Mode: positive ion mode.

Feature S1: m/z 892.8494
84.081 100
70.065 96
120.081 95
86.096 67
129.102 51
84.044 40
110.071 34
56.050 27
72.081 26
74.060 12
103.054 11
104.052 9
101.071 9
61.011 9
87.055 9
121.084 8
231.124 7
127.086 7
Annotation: Low-mass fragments fit 127.086 C6H11N2O+, 110.071 C5H8N3+, 103.054 C8H7+, 101.071 C4H9N2O+, 87.055 C3H7N2O+, 86.096 C5H12N+, 84.081 C5H10N+, 84.044 C4H6NO+, 74.060 C3H8NO+, 72.081 C4H10N+, 70.065 C4H8N+, 56.050 C3H6N+. Commonly read as 110.071 (histidine immonium), 86.096 (leucine or isoleucine immonium), 84.081 (lysine or pipecolate immonium), though other structures fit. No confident formula. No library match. Observed at 4.5 min.

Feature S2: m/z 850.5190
120.081 100
84.081 94 C5H10N+
70.065 81 C4H8N+
86.096 79 C5H12N+
129.102 47
84.044 43 C4H6NO+
56.050 29 C3H6N+
110.071 26 C5H8N3+
72.081 25 C4H10N+
74.060 12 C3H8NO+
103.054 12 C8H7+
87.055 11 C3H7N2O+
104.053 10
101.071 9 C4H9N2O+
61.011 9
121.084 9
69.070 8 C5H9+
132.102 8 C6H14NO2+
Annotation: Tentatively CCC(C)C(NC(=O)C(NC(=O)C(N)Cc1c[nH]c2ccccc12)C(C)C)C(=O)O or a related isomer (C22H32N4O4, [2M+NH4]+). This ion alone may not settle the call. (p = 0.51). Observed at 4.6 min.

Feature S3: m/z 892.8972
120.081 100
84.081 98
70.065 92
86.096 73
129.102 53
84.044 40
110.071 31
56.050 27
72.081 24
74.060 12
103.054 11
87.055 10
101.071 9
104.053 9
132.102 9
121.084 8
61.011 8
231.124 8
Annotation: Low-mass fragments fit 132.102 C6H14NO2+, 110.071 C5H8N3+, 103.054 C8H7+, 101.071 C4H9N2O+, 87.055 C3H7N2O+, 86.096 C5H12N+, 84.081 C5H10N+, 84.044 C4H6NO+, 74.060 C3H8NO+, 72.081 C4H10N+, 70.065 C4H8N+, 56.050 C3H6N+. Commonly read as 110.071 (histidine immonium), 86.096 (leucine or isoleucine immonium), 84.081 (lysine or pipecolate immonium), though other structures fit. No confident formula. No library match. Observed at 4.6 min.

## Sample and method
Sample origin: Mus musculus
Mass spectrometer: Q Exactive
Study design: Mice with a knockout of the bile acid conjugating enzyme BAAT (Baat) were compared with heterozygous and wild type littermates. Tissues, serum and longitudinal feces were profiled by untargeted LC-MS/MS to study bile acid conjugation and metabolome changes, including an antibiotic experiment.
Genotype: Baat knockout
Extract: 70% methanol
Material: feces
Data set: BAAT knockout mouse metabolome
Accession: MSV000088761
